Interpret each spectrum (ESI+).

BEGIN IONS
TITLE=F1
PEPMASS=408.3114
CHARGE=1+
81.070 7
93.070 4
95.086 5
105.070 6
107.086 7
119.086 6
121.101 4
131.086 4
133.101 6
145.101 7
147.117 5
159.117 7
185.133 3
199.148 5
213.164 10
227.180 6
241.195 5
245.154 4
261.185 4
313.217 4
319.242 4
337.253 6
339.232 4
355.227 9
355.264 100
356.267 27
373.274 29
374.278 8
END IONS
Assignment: [M+NH4]+ of C24H38O4; a weak lead is 7alpha-hydroxy-3-oxo-5beta-cholan-24-oate, CC(CCC(=O)O)C1CCC2C3C(O)CC4CC(=O)CCC4(C)C3CCC12C or something close to it. Class: Steroids and steroid derivatives. (p = 0.68). RT 217 s.
Peak formulas, by exact mass: 81.070 C6H9+; 95.086 C7H11+; 105.070 C8H9+; 107.086 C8H11+; 119.086 C9H11+; 121.101 C9H13+; 133.101 C10H13+; 145.101 C11H13+; 147.117 C11H15+; 159.117 C12H15+; 199.148 C15H19+; 213.164 C16H21+; 313.217 C21H29O2+ (loss of C3H13NO2); 319.242 C24H31+ (loss of H11NO4); 337.253 C24H33O+ (loss of H9NO3); 355.264 C24H35O2+ (loss of 2 H2O + NH3); 373.274 C24H37O3+ (loss of H2O + NH3)
Chance of each structure for C24H38O4 [M+NH4]+: 0.30 Apocholic acid, CC(CCC(=O)O)C1CCC2=C3CCC4CC(O)CCC4(C)C3CC(O)C21C; 0.12 7alpha-hydroxy-3-oxo-5beta-cholan-24-oate, CC(CCC(=O)O)C1CCC2C3C(O)CC4CC(=O)CCC4(C)C3CCC12C; 0.58 other

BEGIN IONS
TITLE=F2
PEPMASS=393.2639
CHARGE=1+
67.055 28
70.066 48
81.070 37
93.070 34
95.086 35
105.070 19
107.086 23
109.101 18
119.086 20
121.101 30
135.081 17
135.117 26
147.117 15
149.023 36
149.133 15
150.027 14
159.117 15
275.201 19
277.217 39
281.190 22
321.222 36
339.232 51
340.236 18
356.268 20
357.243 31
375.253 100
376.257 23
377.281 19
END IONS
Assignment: Neutral losses: H2O to 375.253, 2 H2O to 357.243, 3 H2O to 339.232. Small ions: 159.117 C12H15+, 149.133 C11H17+, 147.117 C11H15+, 135.117 C10H15+, 135.081 C9H11O+, 121.101 C9H13+, 119.086 C9H11+, 109.101 C8H13+, 107.086 C8H11+, 105.070 C8H9+, 95.086 C7H11+, 93.070 C7H9+, 81.070 C6H9+, 70.066 C4H8N+, 67.055 C5H7+. Possible markers: 70.066 (proline immonium). RT 218 s.

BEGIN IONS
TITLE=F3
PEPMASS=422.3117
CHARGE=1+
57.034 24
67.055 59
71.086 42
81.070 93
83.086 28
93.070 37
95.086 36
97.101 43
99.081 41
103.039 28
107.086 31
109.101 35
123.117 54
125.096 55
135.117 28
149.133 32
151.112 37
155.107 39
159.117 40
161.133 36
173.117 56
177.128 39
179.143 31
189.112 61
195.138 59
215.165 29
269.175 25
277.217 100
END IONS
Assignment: Likely the lipid MG 18:1;O3 (C21H40O7, [M+NH4]+). (p = 0.84). RT 218 s.
Peak formulas, by exact mass: 57.034 C3H5O+; 67.055 C5H7+; 71.086 C5H11+; 81.070 C6H9+; 83.086 C6H11+; 93.070 C7H9+; 95.086 C7H11+; 97.101 C7H13+; 99.081 C6H11O+; 103.039 C4H7O3+; 107.086 C8H11+; 109.101 C8H13+; 123.117 C9H15+; 125.096 C8H13O+; 135.117 C10H15+; 149.133 C11H17+; 151.112 C10H15O+; 155.107 C9H15O2+; 159.117 C12H15+; 161.133 C12H17+; 173.117 C9H17O3+; 177.128 C12H17O+; 179.143 C12H19O+; 189.112 C9H17O4+; 195.138 C12H19O2+; 215.165 C12H23O3+; 277.217 C18H29O2+

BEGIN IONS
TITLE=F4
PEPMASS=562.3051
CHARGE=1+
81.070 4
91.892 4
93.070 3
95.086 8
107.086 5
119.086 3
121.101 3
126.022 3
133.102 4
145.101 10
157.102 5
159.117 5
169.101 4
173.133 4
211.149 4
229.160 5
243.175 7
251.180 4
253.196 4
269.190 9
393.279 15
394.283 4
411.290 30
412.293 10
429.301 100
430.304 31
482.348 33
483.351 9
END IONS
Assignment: Tentative composition C27H48NO9S+. RT 219 s.

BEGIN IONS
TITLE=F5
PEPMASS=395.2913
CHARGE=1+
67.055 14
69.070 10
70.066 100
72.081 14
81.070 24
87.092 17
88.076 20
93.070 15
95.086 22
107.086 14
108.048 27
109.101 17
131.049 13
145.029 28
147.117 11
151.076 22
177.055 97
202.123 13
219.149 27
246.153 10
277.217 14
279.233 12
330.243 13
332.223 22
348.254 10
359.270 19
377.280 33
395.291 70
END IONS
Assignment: Tentative composition C22H39N2O4+. (p = 0.78). RT 219 s.
Peak formulas, by exact mass: 67.055 C5H7+; 69.070 C5H9+; 70.066 C4H8N+; 72.081 C4H10N+; 81.070 C6H9+; 87.092 C4H11N2+; 88.076 C4H10NO+; 93.070 C7H9+; 95.086 C7H11+; 107.086 C8H11+; 109.101 C8H13+; 131.049 C9H7O+; 145.029 C9H5O2+; 147.117 C11H15+; 151.076 C9H11O2+; 177.055 C10H9O3+; 202.123 C13H16NO+; 219.149 C13H19N2O+; 277.217 C18H29O2+; 279.233 C18H31O2+; 330.243 C21H32NO2+ (loss of CH7NO2); 332.223 C20H30NO3+ (loss of C2H9NO); 348.254 C21H34NO3+ (loss of CH5NO); 359.270 C22H35N2O2+ (loss of 2 H2O); 377.280 C22H37N2O3+ (loss of H2O); 395.291 C22H39N2O4+ (precursor)

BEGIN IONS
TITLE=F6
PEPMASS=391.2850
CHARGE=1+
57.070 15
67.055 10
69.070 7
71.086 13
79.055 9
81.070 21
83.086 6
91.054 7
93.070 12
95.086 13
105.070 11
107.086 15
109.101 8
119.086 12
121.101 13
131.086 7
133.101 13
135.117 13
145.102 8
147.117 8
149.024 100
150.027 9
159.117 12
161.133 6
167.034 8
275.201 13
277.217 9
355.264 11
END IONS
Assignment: Likely formula C24H38O4 ([M+H]+, ion C24H39O4+). (p = 0.82). RT 220 s.
Peak formulas, by exact mass: 57.070 C4H9+; 67.055 C5H7+; 69.070 C5H9+; 71.086 C5H11+; 79.055 C6H7+; 81.070 C6H9+; 83.086 C6H11+; 91.054 C7H7+; 93.070 C7H9+; 95.086 C7H11+; 105.070 C8H9+; 107.086 C8H11+; 109.101 C8H13+; 119.086 C9H11+; 121.101 C9H13+; 131.086 C10H11+; 133.101 C10H13+; 135.117 C10H15+; 145.102 C11H13+; 147.117 C11H15+; 149.024 C8H5O3+; 159.117 C12H15+; 161.133 C12H17+; 167.034 C8H7O4+; 275.201 C18H27O2+; 277.217 C18H29O2+; 355.264 C24H35O2+ (loss of 2 H2O)

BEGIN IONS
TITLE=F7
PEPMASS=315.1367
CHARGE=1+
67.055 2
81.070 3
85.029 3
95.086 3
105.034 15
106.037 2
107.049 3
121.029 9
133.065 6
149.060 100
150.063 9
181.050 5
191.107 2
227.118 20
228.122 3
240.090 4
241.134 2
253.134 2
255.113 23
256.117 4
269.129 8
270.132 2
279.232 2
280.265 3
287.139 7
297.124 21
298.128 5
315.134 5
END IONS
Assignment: Likely formula C17H18N2O4 ([M+H]+, ion C17H19N2O4+). (p = 0.74). RT 221 s.
Peak formulas, by exact mass: 105.034 C7H5O+; 121.029 C7H5O2+; 133.065 C9H9O+; 149.060 C9H9O2+; 181.050 C9H9O4+; 227.118 C14H15N2O+ (loss of C3H4O3); 255.113 C15H15N2O2+ (loss of C2H4O2); 269.129 C16H17N2O2+ (loss of CH2O2); 287.139 C16H19N2O3+ (loss of CO); 297.124 C17H17N2O3+ (loss of H2O); 315.134 C17H19N2O4+ (precursor)

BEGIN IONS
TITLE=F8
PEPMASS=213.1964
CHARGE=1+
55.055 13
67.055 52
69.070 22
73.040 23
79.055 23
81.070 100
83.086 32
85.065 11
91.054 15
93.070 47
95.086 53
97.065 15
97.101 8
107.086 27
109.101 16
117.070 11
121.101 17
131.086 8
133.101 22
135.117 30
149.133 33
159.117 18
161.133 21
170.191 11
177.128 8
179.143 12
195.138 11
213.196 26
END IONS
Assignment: Likely formula C12H24N2O ([M+H]+, ion C12H25N2O+). (p = 0.75). RT 222 s.
Peak formulas, by exact mass: 55.055 C4H7+; 67.055 C5H7+; 69.070 C5H9+; 73.040 C2H5N2O+; 79.055 C6H7+; 81.070 C6H9+; 83.086 C6H11+; 85.065 C5H9O+; 91.054 C7H7+; 93.070 C7H9+; 95.086 C7H11+; 97.065 C6H9O+; 97.101 C7H13+; 107.086 C8H11+; 109.101 C8H13+; 117.070 C9H9+ (loss of C3H16N2O); 121.101 C9H13+ (loss of C3H12N2O); 135.117 C10H15+ (loss of C2H10N2O); 149.133 C11H17+ (loss of CH8N2O); 170.191 C11H24N+ (loss of HNCO); 213.196 C12H25N2O+ (precursor)
Chance of each structure for C12H24N2O [M+H]+: 0.20 C=CCCCCCCCCCNC(N)=O (in silico); 0.80 other

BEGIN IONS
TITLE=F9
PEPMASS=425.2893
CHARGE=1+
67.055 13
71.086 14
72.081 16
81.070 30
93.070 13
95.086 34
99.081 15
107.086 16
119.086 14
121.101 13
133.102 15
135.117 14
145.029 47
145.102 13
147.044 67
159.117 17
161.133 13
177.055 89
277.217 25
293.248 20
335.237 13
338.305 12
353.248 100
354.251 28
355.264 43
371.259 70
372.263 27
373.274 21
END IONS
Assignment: Likely formula C24H40O6 ([M+H]+, ion C24H41O6+). Class: Steroids and steroid derivatives. This scan alone may not settle the call. (p = 0.88). RT 222 s.
Peak formulas, by exact mass: 67.055 C5H7+; 71.086 C5H11+; 81.070 C6H9+; 93.070 C7H9+; 95.086 C7H11+; 99.081 C6H11O+; 107.086 C8H11+; 119.086 C9H11+; 121.101 C9H13+; 133.102 C10H13+; 135.117 C10H15+; 145.029 C9H5O2+; 145.102 C11H13+; 147.044 C9H7O2+; 159.117 C12H15+; 161.133 C12H17+; 177.055 C10H9O3+; 277.217 C18H29O2+; 293.248 C19H33O2+; 335.237 C24H31O+ (loss of H10O5); 353.248 C24H33O2+ (loss of H8O4); 371.259 C24H35O3+ (loss of 3 H2O)
Chance of each structure for C24H40O6 [M+H]+: 0.15 CC(CCC(=O)O)C1CCC2C3C(O)C(O)C4CC(O)CCC4(C)C3CC(O)C12C; 0.11 CC(CCC(=O)O)C1(O)CCC2C3C(O)CC4CC(O)CCC4(C)C3CC(O)C21C; 0.07 CC(CCC(=O)O)C1C(O)CC2C3C(O)CC4CC(O)CCC4(C)C3CC(O)C21C; 0.07 1beta-Hydroxycholic acid, CC(CCC(=O)O)C1CCC2C3C(O)CC4CC(O)CC(O)C4(C)C3CC(O)C12C; 0.60 other

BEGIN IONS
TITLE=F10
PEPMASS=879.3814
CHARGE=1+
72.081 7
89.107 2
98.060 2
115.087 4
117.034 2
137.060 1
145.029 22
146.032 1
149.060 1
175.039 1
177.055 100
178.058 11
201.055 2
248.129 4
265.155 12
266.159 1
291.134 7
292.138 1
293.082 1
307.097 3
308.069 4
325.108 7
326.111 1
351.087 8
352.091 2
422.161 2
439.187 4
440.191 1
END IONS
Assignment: Tentative composition C48H55N4O12+. (p = 0.89). RT 223 s.
Peak formulas, by exact mass: 72.081 C4H10N+; 145.029 C9H5O2+; 177.055 C10H9O3+; 248.129 C14H18NO3+; 265.155 C14H21N2O3+; 291.134 C15H19N2O4+; 325.108 C19H17O5+; 351.087 C20H15O6+; 439.187 C24H27N2O6+

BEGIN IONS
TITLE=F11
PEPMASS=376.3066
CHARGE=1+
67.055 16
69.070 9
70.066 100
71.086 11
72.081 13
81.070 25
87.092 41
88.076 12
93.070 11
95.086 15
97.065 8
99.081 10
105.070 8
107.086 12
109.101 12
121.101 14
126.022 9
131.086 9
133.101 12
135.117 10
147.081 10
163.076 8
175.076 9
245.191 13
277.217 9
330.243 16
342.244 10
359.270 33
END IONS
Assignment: Tentative composition C20H42NO5+. (p = 0.59). RT 223 s.
Peak formulas, by exact mass: 67.055 C5H7+; 69.070 C5H9+; 71.086 C5H11+; 81.070 C6H9+; 93.070 C7H9+; 95.086 C7H11+; 97.065 C6H9O+; 99.081 C6H11O+; 105.070 C8H9+; 107.086 C8H11+; 109.101 C8H13+; 121.101 C9H13+; 131.086 C10H11+; 133.101 C10H13+; 135.117 C10H15+; 147.081 C10H11O+; 163.076 C10H11O2+; 245.191 C17H25O+; 277.217 C18H29O2+ (loss of C2H13NO3)

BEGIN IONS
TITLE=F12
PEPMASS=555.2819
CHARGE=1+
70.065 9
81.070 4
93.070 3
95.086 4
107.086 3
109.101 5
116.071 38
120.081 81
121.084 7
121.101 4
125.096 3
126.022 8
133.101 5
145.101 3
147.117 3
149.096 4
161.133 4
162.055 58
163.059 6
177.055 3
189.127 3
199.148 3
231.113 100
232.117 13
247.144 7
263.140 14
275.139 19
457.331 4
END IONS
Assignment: Likely formula C29H38N4O7 ([M+H]+, ion C29H39N4O7+). (p = 0.85). RT 223 s.
Peak formulas, by exact mass: 70.065 C4H8N+; 81.070 C6H9+; 95.086 C7H11+; 109.101 C8H13+; 116.071 C5H10NO2+; 120.081 C8H10N+; 121.101 C9H13+; 133.101 C10H13+; 149.096 C10H13O+; 162.055 C9H8NO2+; 231.113 C13H15N2O2+; 247.144 C14H19N2O2+; 263.140 C14H19N2O3+; 275.139 C15H19N2O3+
Chance of each structure for C29H38N4O7 [M+H]+: 0.14 CC(C)CC(N)C(=O)NC(C(=O)NC(Cc1ccccc1)C(=O)N1CCCC1C(=O)O)C(O)c1ccc(O)cc1 (in silico); 0.03 CC(C)CC(NC(=O)C(N)C(O)c1ccc(O)cc1)C(=O)NC(Cc1ccccc1)C(=O)N1CCCC1C(=O)O (in silico); 0.83 other

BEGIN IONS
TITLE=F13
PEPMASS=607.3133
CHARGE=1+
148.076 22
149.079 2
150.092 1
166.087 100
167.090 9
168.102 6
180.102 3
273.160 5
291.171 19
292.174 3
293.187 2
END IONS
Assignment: Tentative composition C33H43N4O7+. Class: Tetrapyrroles and derivatives. (p = 0.88). RT 223 s.
Peak formulas, by exact mass: 148.076 C9H10NO+; 166.087 C9H12NO2+; 168.102 C9H14NO2+; 273.160 C16H21N2O2+; 291.171 C16H23N2O3+

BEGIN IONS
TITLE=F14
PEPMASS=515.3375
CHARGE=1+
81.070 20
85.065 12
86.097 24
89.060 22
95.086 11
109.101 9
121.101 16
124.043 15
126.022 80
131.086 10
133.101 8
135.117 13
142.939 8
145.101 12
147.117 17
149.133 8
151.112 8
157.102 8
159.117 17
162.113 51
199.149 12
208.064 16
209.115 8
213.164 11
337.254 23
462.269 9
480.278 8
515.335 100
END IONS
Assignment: Small ions: 162.113 C7H16NO3+, 159.117 C12H15+, 157.102 C12H13+, 151.112 C10H15O+, 149.133 C11H17+, 147.117 C11H15+, 145.101 C11H13+, 135.117 C10H15+, 133.101 C10H13+, 131.086 C10H11+, 121.101 C9H13+, 109.101 C8H13+, 95.086 C7H11+, 89.060 C4H9O2+, 86.097 C5H12N+, 85.065 C5H9O+, 81.070 C6H9+. Possible markers: 89.060 (polyethylene glycol unit), 86.097 (leucine or isoleucine immonium). RT 224 s.

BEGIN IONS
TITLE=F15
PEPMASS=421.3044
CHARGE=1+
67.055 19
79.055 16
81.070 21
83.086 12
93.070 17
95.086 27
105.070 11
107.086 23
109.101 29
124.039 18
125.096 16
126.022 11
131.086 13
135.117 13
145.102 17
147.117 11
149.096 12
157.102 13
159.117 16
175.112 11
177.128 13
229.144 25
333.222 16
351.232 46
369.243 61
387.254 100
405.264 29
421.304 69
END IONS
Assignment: Likely formula C22H42N2O4 ([M+Na]+, ion C22H42N2NaO4+). Another ion of the same compound would help confirm this. (p = 0.86). RT 225 s.
Peak formulas, by exact mass: 67.055 C5H7+; 79.055 C6H7+; 81.070 C6H9+; 83.086 C6H11+; 93.070 C7H9+; 95.086 C7H11+; 105.070 C8H9+; 107.086 C8H11+; 109.101 C8H13+; 124.039 C6H6NO2+; 125.096 C8H13O+; 131.086 C10H11+; 135.117 C10H15+; 145.102 C11H13+; 147.117 C11H15+; 149.096 C10H13O+; 157.102 C12H13+; 159.117 C12H15+; 175.112 C12H15O+; 177.128 C12H17O+; 229.144 C12H21O4+; 421.304 C22H42N2NaO4+ (precursor)

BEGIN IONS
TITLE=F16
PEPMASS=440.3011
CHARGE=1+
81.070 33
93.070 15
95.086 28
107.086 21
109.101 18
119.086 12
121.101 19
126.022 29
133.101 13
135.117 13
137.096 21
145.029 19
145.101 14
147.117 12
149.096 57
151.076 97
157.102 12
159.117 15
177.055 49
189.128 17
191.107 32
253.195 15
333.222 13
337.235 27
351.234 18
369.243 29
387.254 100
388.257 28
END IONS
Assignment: Tentative composition C24H42NO6+. (p = 0.50). RT 226 s.
Peak formulas, by exact mass: 81.070 C6H9+; 93.070 C7H9+; 95.086 C7H11+; 107.086 C8H11+; 109.101 C8H13+; 119.086 C9H11+; 121.101 C9H13+; 133.101 C10H13+; 135.117 C10H15+; 137.096 C9H13O+; 145.029 C9H5O2+; 145.101 C11H13+; 147.117 C11H15+; 149.096 C10H13O+; 151.076 C9H11O2+; 157.102 C12H13+; 159.117 C12H15+; 177.055 C10H9O3+; 189.128 C13H17O+; 191.107 C12H15O2+; 369.243 C24H33O3+ (loss of H9NO3); 387.254 C24H35O4+ (loss of 2 H2O + NH3)

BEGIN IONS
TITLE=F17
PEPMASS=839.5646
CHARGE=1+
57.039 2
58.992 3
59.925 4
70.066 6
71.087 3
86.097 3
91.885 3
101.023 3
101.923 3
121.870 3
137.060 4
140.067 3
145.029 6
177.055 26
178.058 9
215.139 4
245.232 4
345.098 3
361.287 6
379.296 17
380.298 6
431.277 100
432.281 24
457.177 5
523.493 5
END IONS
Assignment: Likely formula C24H40O5 ([2M+Na]+, ion C48H80NaO10+). Another ion of the same compound would help confirm this. (p = 0.81). RT 227 s.
Peak formulas, by exact mass: 145.029 C9H5O2+; 177.055 C10H9O3+; 431.277 C24H40NaO5+

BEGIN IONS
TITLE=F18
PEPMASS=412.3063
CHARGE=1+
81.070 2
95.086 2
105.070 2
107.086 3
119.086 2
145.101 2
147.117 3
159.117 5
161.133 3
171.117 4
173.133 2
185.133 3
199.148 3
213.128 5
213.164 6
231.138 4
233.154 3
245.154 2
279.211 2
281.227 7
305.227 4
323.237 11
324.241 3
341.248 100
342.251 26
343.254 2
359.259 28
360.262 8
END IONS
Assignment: [M+NH4]+ of C23H38O5; best candidate, uncertain: Norcholic acid, CC(CC(=O)O)C1CCC2C3C(O)CC4CC(O)CCC4(C)C3CC(O)C12C. Class: Steroids and steroid derivatives. (p = 0.53). RT 229 s.
Peak formulas, by exact mass: 159.117 C12H15+; 171.117 C13H15+; 213.128 C15H17O+; 213.164 C16H21+; 281.227 C21H29+; 323.237 C23H31O+ (loss of H11NO4); 341.248 C23H33O2+ (loss of H9NO3); 359.259 C23H35O3+ (loss of 2 H2O + NH3)
Chance of each structure for C23H38O5 [M+NH4]+: 0.53 Norcholic acid, CC(CC(=O)O)C1CCC2C3C(O)CC4CC(O)CCC4(C)C3CC(O)C12C; 0.08 CC(CCC(=O)O)C1CCC2C1C(O)CC1C2C(O)CC2CC(O)CCC21C; 0.05 CC(CCC(=O)O)C1CCC2C3C(O)CC4CC(O)CCC4C3CC(O)C12C; 0.04 Noravicholic acid, CC(CC(=O)O)C1C(O)CC2C3C(O)CC4CC(O)CCC4(C)C3CCC21C; 0.04 CC(CCC(=O)O)C1C(O)CC2C1CCC1C2C(O)CC2CC(O)CCC21C; 0.26 other

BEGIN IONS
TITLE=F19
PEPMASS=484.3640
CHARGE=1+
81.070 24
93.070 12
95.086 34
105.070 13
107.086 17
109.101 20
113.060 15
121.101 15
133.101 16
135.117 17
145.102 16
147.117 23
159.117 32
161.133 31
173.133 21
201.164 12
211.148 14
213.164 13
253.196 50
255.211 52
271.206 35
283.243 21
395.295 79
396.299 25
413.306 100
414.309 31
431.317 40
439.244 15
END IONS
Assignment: Likely formula C27H46O6 ([M+NH4]+, ion C27H50NO6+). Class: Steroids and steroid derivatives. (p = 0.92). RT 230 s.
Peak formulas, by exact mass: 81.070 C6H9+; 93.070 C7H9+; 95.086 C7H11+; 105.070 C8H9+; 107.086 C8H11+; 109.101 C8H13+; 113.060 C6H9O2+; 121.101 C9H13+; 133.101 C10H13+; 135.117 C10H15+; 145.102 C11H13+; 147.117 C11H15+; 159.117 C12H15+; 161.133 C12H17+; 173.133 C13H17+; 201.164 C15H21+; 211.148 C16H19+; 213.164 C16H21+; 253.196 C19H25+; 255.211 C19H27+; 395.295 C27H39O2+ (loss of H11NO4); 413.306 C27H41O3+ (loss of H9NO3); 431.317 C27H43O4+ (loss of 2 H2O + NH3)
Chance of each structure for C27H46O6 [M+NH4]+: 0.16 CC(CCC(O)C(C)C(=O)O)C1CCC2C3C(O)CC4CC(O)CCC4(C)C3CC(O)C12C; 0.15 CC(CCCC(CO)C(=O)O)C1CCC2C3C(O)CC4CC(O)CCC4(C)C3CC(O)C12C; 0.09 CC(CC(O)CC(C)C1CCC2C3C(O)CC4CC(O)CCC4(C)C3CC(O)C12C)C(=O)O; 0.04 CC(CCCC(C)C1CCC2C3C(O)C(O)C4CC(O)CCC4(C)C3CC(O)C12C)C(=O)O; 0.03 CC(CCC(O)C(C)C1CCC2C3C(O)CC4CC(O)CCC4(C)C3CC(O)C12C)C(=O)O; 0.53 other

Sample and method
Organism or sample type: Mus musculus
Mass spectrometer: Q Exactive
Method: C18 positive mode DDA Q Exactive
Material: feces
Data set: Maternal Infant Mouse Antibiotics
Repository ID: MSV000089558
